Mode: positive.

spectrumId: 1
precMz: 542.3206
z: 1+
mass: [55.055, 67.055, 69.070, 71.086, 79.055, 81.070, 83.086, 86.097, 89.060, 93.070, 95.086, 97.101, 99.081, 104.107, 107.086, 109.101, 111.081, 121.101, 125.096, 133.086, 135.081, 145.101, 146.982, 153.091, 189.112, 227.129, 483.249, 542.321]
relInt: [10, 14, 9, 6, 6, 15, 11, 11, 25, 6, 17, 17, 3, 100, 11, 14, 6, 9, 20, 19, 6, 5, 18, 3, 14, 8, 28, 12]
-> Likely formula C26H50NO7P ([M+Na]+, ion C26H50NNaO7P+). Another ion of the same compound would help confirm this. (p = 0.88). It comes off at 364 s.
Peak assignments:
  542.321 C26H50NNaO7P+ (precursor)
  483.249 C23H41NaO7P+ (C3H9N lost)
  227.129 C12H19O4+
  189.112 C9H17O4+
  146.982 C2H5NaO4P+
  145.101 C11H13+
  135.081 C9H11O+
  111.081 C7H11O+
  109.101 C8H13+
  107.086 C8H11+
  104.107 C5H14NO+
  97.101 C7H13+
  95.086 C7H11+
  93.070 C7H9+
  86.097 C5H12N+
  83.086 C6H11+
  81.070 C6H9+
  79.055 C6H7+
  71.086 C5H11+
  69.070 C5H9+
  67.055 C5H7+
  55.055 C4H7+

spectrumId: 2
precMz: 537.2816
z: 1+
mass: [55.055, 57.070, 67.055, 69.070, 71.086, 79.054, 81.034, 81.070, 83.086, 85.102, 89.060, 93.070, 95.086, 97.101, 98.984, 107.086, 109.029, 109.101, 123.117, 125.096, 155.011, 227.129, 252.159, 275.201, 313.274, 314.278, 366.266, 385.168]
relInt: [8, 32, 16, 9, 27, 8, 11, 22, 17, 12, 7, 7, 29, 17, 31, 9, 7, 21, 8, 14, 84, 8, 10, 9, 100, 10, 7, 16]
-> Tentatively the lipid LPI 16:0 (C25H49O12P, [M+H-2H2O]+). Another ion of the same compound would help confirm this. (p = 0.53). It comes off at 365 s.
Peak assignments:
  313.274 C19H37O3+
  275.201 C18H27O2+
  227.129 C12H19O4+
  155.011 C3H8O5P+
  123.117 C9H15+
  109.101 C8H13+
  109.029 C6H5O2+
  107.086 C8H11+
  98.984 H4O4P+
  97.101 C7H13+
  95.086 C7H11+
  93.070 C7H9+
  89.060 C4H9O2+
  85.102 C6H13+
  83.086 C6H11+
  81.070 C6H9+
  81.034 C5H5O+
  79.054 C6H7+
  71.086 C5H11+
  69.070 C5H9+
  67.055 C5H7+
  57.070 C4H9+
  55.055 C4H7+

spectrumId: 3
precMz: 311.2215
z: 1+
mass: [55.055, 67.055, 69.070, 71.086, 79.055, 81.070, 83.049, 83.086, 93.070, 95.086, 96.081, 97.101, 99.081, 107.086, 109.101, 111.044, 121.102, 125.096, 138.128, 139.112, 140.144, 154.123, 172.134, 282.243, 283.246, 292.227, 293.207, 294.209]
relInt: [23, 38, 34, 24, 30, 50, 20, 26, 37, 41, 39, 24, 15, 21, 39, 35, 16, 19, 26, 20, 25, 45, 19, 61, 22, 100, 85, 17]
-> Low-mass fragments fit 140.144 C9H18N+, 139.112 C9H15O+, 138.128 C9H16N+, 111.044 C6H7O2+, 109.101 C8H13+, 107.086 C8H11+, 99.081 C6H11O+, 97.101 C7H13+, 96.081 C6H10N+, 95.086 C7H11+, 93.070 C7H9+, 83.086 C6H11+, 83.049 C5H7O+, 81.070 C6H9+, 79.055 C6H7+, 71.086 C5H11+, 69.070 C5H9+, 67.055 C5H7+, 55.055 C4H7+. It comes off at 366 s.

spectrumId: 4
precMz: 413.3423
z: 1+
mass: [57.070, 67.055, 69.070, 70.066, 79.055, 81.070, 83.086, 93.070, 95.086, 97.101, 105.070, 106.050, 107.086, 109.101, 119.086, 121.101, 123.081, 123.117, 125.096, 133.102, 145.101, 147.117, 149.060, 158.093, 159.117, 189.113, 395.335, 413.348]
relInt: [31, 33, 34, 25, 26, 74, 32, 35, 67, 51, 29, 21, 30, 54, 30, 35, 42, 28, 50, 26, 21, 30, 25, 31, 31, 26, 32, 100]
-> Low-mass fragments fit 159.117 C12H15+, 158.093 C6H12N3O2+, 147.117 C11H15+, 145.101 C11H13+, 133.102 C10H13+, 123.117 C9H15+, 123.081 C8H11O+, 119.086 C9H11+, 109.101 C8H13+, 107.086 C8H11+, 106.050 C3H8NO3+, 105.070 C8H9+, 97.101 C7H13+, 95.086 C7H11+, 93.070 C7H9+, 83.086 C6H11+, 81.070 C6H9+, 79.055 C6H7+, 70.066 C4H8N+, 69.070 C5H9+, 67.055 C5H7+, 57.070 C4H9+. Commonly read as 70.066 (proline immonium), though other structures fit. It comes off at 369 s.

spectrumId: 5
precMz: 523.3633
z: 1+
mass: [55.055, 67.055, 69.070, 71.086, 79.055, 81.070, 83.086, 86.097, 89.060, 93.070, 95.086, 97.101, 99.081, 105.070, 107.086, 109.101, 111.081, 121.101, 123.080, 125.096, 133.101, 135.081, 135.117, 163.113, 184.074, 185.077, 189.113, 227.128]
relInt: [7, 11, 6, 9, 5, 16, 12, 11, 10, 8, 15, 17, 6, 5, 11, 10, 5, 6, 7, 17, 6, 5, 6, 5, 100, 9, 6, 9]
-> Low-mass fragments fit 135.117 C10H15+, 135.081 C9H11O+, 133.101 C10H13+, 123.080 C8H11O+, 111.081 C7H11O+, 109.101 C8H13+, 107.086 C8H11+, 105.070 C8H9+, 99.081 C6H11O+, 97.101 C7H13+, 95.086 C7H11+, 93.070 C7H9+, 89.060 C4H9O2+, 86.097 C5H12N+, 83.086 C6H11+, 81.070 C6H9+, 79.055 C6H7+, 71.086 C5H11+, 69.070 C5H9+, 67.055 C5H7+, 55.055 C4H7+. It comes off at 377 s.

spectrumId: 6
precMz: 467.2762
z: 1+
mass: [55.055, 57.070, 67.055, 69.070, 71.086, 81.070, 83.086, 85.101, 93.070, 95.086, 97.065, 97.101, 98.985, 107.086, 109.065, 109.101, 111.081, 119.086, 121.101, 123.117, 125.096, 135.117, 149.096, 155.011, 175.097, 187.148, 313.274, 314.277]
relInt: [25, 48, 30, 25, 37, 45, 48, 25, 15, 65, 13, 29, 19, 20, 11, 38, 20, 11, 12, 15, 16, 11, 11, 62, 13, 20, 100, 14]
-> Tentative composition C22H44O8P+. (p = 0.68). It comes off at 385 s.
Peak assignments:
  313.274 C19H37O3+
  187.148 C14H19+
  175.097 C8H15O4+
  155.011 C3H8O5P+
  149.096 C10H13O+
  135.117 C10H15+
  123.117 C9H15+
  119.086 C9H11+
  111.081 C7H11O+
  109.101 C8H13+
  109.065 C7H9O+
  107.086 C8H11+
  98.985 H4O4P+
  97.101 C7H13+
  97.065 C6H9O+
  95.086 C7H11+
  93.070 C7H9+
  85.101 C6H13+
  83.086 C6H11+
  81.070 C6H9+
  71.086 C5H11+
  69.070 C5H9+
  67.055 C5H7+
  57.070 C4H9+
  55.055 C4H7+

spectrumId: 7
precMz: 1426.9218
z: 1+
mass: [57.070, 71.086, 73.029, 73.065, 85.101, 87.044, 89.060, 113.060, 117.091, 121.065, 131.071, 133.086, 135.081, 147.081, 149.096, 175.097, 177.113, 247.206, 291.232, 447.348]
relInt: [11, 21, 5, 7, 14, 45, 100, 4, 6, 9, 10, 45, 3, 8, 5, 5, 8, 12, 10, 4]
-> Low-mass fragments fit 133.086 C6H13O3+, 131.071 C6H11O3+, 121.065 C8H9O+, 117.091 C6H13O2+, 89.060 C4H9O2+, 87.044 C4H7O2+, 85.101 C6H13+, 73.065 C4H9O+, 73.029 C3H5O2+, 71.086 C5H11+, 57.070 C4H9+. Commonly read as 133.086 (polyethylene glycol unit), 89.060 (polyethylene glycol unit), though other structures fit. It comes off at 396 s.

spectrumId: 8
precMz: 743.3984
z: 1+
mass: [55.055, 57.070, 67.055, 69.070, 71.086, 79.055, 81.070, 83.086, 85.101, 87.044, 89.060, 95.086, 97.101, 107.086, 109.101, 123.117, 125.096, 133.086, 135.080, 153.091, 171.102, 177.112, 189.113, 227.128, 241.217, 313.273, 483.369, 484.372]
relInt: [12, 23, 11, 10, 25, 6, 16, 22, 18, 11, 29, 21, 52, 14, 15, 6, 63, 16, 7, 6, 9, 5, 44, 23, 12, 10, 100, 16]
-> Tentatively the lipid PI 25:1;O2 (C34H63O15P, [M+H]+). (p = 0.64). It comes off at 402 s.
Peak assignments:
  483.369 C28H51O6+
  313.273 C19H37O3+
  241.217 C15H29O2+
  227.128 C12H19O4+
  189.113 C9H17O4+
  177.112 C8H17O4+
  171.102 C9H15O3+
  153.091 C9H13O2+
  135.080 C9H11O+
  133.086 C6H13O3+
  123.117 C9H15+
  109.101 C8H13+
  107.086 C8H11+
  97.101 C7H13+
  95.086 C7H11+
  89.060 C4H9O2+
  87.044 C4H7O2+
  85.101 C6H13+
  83.086 C6H11+
  81.070 C6H9+
  79.055 C6H7+
  71.086 C5H11+
  69.070 C5H9+
  67.055 C5H7+
  57.070 C4H9+
  55.055 C4H7+

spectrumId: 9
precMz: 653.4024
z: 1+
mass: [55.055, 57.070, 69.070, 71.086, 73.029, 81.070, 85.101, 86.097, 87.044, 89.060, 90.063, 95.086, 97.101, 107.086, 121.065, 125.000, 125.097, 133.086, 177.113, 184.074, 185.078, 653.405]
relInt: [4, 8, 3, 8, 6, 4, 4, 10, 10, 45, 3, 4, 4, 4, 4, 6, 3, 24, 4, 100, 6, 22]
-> Low-mass fragments fit 133.086 C6H13O3+, 89.060 C4H9O2+, 87.044 C4H7O2+, 86.097 C5H12N+, 73.029 C3H5O2+, 71.086 C5H11+, 57.070 C4H9+. Commonly read as 133.086 (polyethylene glycol unit), 89.060 (polyethylene glycol unit), though other structures fit. It comes off at 409 s.

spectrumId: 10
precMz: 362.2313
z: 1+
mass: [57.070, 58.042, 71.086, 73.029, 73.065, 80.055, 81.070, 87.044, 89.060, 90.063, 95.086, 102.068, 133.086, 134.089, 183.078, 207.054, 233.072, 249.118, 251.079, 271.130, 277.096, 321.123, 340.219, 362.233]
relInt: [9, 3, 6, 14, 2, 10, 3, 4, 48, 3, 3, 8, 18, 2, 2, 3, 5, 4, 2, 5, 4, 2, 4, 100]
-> Low-mass fragments fit 133.086 C6H13O3+, 95.086 C7H11+, 89.060 C4H9O2+, 87.044 C4H7O2+, 81.070 C6H9+, 73.029 C3H5O2+, 71.086 C5H11+, 57.070 C4H9+. Commonly read as 133.086 (polyethylene glycol unit), 89.060 (polyethylene glycol unit), though other structures fit. It comes off at 438 s.

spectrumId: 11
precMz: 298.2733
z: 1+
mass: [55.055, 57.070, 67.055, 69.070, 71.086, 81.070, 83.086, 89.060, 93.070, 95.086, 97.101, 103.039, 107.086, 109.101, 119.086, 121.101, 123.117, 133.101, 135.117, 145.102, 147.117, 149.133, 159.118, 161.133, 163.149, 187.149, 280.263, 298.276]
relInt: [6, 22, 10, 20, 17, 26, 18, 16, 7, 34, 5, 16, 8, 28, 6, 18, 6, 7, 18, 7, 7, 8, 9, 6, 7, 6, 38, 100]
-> Likely formula C18H32O2 ([M+NH4]+, ion C18H36NO2+). (p = 0.84). It comes off at 440 s.
Peak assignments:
  298.276 C18H36NO2+ (precursor)
  163.149 C12H19+
  161.133 C12H17+
  159.118 C12H15+
  149.133 C11H17+
  147.117 C11H15+
  145.102 C11H13+
  135.117 C10H15+
  133.101 C10H13+
  123.117 C9H15+
  119.086 C9H11+
  109.101 C8H13+
  107.086 C8H11+
  97.101 C7H13+
  95.086 C7H11+
  93.070 C7H9+
  83.086 C6H11+
  81.070 C6H9+
  71.086 C5H11+
  69.070 C5H9+
  67.055 C5H7+
  57.070 C4H9+
  55.055 C4H7+

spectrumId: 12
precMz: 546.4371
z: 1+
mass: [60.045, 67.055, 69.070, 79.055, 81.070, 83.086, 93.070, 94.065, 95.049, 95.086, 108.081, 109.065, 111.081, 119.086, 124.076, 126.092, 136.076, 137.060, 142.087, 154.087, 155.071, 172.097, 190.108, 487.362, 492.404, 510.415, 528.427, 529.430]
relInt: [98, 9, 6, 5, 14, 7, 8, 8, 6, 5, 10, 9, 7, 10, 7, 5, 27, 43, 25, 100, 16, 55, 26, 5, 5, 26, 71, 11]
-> Losses from the precursor: H2O to 528.427, 2 H2O to 510.415. Formula candidates: C30H60NO7+, score 0.84. Top candidate: [M+H]+ of C30H59NO7. Assuming C30H60NO7+: fragment formulas: 528.427 C30H58NO6+, 510.415 C30H56NO5+, 487.362 C27H51O7+, 190.108 C8H16NO4+, 172.097 C8H14NO3+, 155.071 C8H11O3+, 154.087 C8H12NO2+, 142.087 C7H12NO2+, 137.060 C8H9O2+, 136.076 C8H10NO+, 126.092 C7H12NO+, 124.076 C7H10NO+, 119.086 C9H11+, 111.081 C7H11O+, 109.065 C7H9O+, 108.081 C7H10N+, 95.086 C7H11+, 95.049 C6H7O+, 94.065 C6H8N+, 93.070 C7H9+, 83.086 C6H11+, 81.070 C6H9+, 79.055 C6H7+, 69.070 C5H9+, 67.055 C5H7+, 60.045 C2H6NO+. It comes off at 447 s.

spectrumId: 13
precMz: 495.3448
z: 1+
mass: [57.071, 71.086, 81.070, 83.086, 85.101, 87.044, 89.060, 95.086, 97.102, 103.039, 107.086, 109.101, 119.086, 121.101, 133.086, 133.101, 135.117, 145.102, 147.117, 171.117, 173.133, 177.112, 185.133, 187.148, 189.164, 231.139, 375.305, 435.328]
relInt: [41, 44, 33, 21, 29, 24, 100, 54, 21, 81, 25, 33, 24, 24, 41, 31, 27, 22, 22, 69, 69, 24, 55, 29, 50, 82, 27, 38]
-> Formula candidates: C25H52O7P+, score 0.52. Top candidate: [M+H]+ of C25H51O7P. Assuming C25H52O7P+: peaks explained: 231.139 C15H19O2+, 189.164 C14H21+, 187.148 C14H19+, 185.133 C14H17+, 173.133 C13H17+, 171.117 C13H15+, 147.117 C11H15+, 145.102 C11H13+, 135.117 C10H15+, 133.101 C10H13+, 119.086 C9H11+, 109.101 C8H13+, 107.086 C8H11+, 103.039 C4H7O3+, 97.102 C7H13+, 95.086 C7H11+, 87.044 C4H7O2+, 85.101 C6H13+, 83.086 C6H11+, 81.070 C6H9+, 71.086 C5H11+, 57.071 C4H9+. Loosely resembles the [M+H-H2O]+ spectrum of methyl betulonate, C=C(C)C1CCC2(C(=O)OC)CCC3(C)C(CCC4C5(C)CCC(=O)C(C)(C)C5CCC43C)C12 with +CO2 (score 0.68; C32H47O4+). It comes off at 449 s.

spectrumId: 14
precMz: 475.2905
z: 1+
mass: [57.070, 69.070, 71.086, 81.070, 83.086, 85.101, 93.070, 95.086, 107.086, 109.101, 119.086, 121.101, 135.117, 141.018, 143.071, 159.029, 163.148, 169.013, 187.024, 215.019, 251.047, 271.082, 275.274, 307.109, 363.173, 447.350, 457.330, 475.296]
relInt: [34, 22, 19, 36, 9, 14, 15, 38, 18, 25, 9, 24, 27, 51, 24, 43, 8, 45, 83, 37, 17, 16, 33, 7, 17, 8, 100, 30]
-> Likely formula C24H42O9 ([M+H]+, ion C24H43O9+). This scan alone may not settle the call. (p = 0.83). It comes off at 452 s.
Peak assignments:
  475.296 C24H43O9+ (precursor)
  275.274 C20H35+
  215.019 C8H7O7+
  187.024 C7H7O6+
  169.013 C7H5O5+
  163.148 C12H19+
  159.029 C6H7O5+
  143.071 C7H11O3+
  141.018 C6H5O4+
  135.117 C10H15+
  119.086 C9H11+
  109.101 C8H13+
  107.086 C8H11+
  95.086 C7H11+
  93.070 C7H9+
  85.101 C6H13+
  83.086 C6H11+
  81.070 C6H9+
  71.086 C5H11+
  69.070 C5H9+
  57.070 C4H9+

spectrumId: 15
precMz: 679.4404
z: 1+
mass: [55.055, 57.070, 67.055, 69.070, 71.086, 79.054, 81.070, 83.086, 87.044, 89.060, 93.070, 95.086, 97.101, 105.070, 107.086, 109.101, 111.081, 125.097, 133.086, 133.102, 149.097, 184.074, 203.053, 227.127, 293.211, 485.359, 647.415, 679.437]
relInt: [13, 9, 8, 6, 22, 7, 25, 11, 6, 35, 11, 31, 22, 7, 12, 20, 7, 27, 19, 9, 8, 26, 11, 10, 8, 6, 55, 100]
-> Losses from the precursor: CH4O to 647.415. Low-mass fragments fit 149.097 C10H13O+, 133.102 C10H13+, 111.081 C7H11O+, 109.101 C8H13+, 107.086 C8H11+, 105.070 C8H9+, 97.101 C7H13+, 95.086 C7H11+, 93.070 C7H9+, 89.060 C4H9O2+, 87.044 C4H7O2+, 83.086 C6H11+, 81.070 C6H9+, 79.054 C6H7+, 71.086 C5H11+, 69.070 C5H9+, 67.055 C5H7+, 57.070 C4H9+, 55.055 C4H7+. Commonly read as 89.060 (polyethylene glycol unit), though other structures fit. It comes off at 465 s.

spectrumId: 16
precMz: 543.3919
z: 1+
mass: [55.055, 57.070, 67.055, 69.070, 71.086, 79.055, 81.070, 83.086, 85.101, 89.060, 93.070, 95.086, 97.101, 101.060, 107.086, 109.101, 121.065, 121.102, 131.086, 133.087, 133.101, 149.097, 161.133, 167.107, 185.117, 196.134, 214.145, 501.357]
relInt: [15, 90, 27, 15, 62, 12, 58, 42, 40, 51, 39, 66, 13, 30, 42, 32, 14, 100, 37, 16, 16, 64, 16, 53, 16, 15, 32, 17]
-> Low-mass fragments fit 167.107 C10H15O2+, 161.133 C12H17+, 149.097 C10H13O+, 133.101 C10H13+, 131.086 C10H11+, 121.065 C8H9O+, 109.101 C8H13+, 107.086 C8H11+, 101.060 C5H9O2+, 97.101 C7H13+, 95.086 C7H11+, 93.070 C7H9+, 89.060 C4H9O2+, 85.101 C6H13+, 83.086 C6H11+, 81.070 C6H9+, 79.055 C6H7+, 71.086 C5H11+, 69.070 C5H9+, 67.055 C5H7+, 57.070 C4H9+, 55.055 C4H7+. Commonly read as 89.060 (polyethylene glycol unit), though other structures fit. It comes off at 477 s.

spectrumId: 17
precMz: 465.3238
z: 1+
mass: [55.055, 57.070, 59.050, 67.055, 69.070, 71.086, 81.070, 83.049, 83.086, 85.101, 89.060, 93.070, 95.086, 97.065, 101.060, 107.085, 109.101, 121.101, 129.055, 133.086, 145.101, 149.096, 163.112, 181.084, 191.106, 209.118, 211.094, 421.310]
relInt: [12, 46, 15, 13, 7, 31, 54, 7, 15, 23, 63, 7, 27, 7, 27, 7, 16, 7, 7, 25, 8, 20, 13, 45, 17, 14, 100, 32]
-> Low-mass fragments fit 145.101 C11H13+, 133.086 C6H13O3+, 129.055 C6H9O3+, 109.101 C8H13+, 107.085 C8H11+, 101.060 C5H9O2+, 97.065 C6H9O+, 95.086 C7H11+, 93.070 C7H9+, 89.060 C4H9O2+, 85.101 C6H13+, 83.086 C6H11+, 83.049 C5H7O+, 81.070 C6H9+, 71.086 C5H11+, 69.070 C5H9+, 67.055 C5H7+, 59.050 C3H7O+, 57.070 C4H9+, 55.055 C4H7+. Commonly read as 133.086 (polyethylene glycol unit), 89.060 (polyethylene glycol unit), though other structures fit. It comes off at 495 s.

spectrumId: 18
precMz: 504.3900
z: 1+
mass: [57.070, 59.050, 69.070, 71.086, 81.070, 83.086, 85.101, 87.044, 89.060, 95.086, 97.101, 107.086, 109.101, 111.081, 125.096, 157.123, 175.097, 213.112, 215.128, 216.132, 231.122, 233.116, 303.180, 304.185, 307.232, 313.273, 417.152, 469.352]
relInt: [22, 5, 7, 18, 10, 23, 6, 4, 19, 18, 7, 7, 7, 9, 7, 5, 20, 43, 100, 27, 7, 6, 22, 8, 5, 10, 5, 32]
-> Tentative composition C27H54NO7+. (p = 0.59). It comes off at 500 s.
Peak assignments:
  469.352 C27H49O6+ (H2O + NH3 lost)
  313.273 C19H37O3+
  303.180 C15H27O6+
  231.122 C11H19O5+
  215.128 C11H19O4+
  213.112 C11H17O4+
  175.097 C8H15O4+
  157.123 C9H17O2+
  111.081 C7H11O+
  109.101 C8H13+
  107.086 C8H11+
  97.101 C7H13+
  95.086 C7H11+
  87.044 C4H7O2+
  85.101 C6H13+
  83.086 C6H11+
  81.070 C6H9+
  71.086 C5H11+
  69.070 C5H9+
  59.050 C3H7O+
  57.070 C4H9+

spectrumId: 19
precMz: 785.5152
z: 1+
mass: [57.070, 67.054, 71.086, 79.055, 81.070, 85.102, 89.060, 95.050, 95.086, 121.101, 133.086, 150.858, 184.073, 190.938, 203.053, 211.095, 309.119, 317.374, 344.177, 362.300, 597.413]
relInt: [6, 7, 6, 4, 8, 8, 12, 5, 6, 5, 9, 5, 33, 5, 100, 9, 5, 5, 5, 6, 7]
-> Low-mass fragments fit 133.086 C6H13O3+, 95.086 C7H11+, 95.050 C6H7O+, 89.060 C4H9O2+, 85.102 C6H13+, 81.070 C6H9+, 71.086 C5H11+, 67.054 C5H7+, 57.070 C4H9+. It comes off at 503 s.

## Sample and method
Instrument: Q Exactive
Run details: run type: blank; method: C18 RP-UHPLC Q Exactive positive
Study: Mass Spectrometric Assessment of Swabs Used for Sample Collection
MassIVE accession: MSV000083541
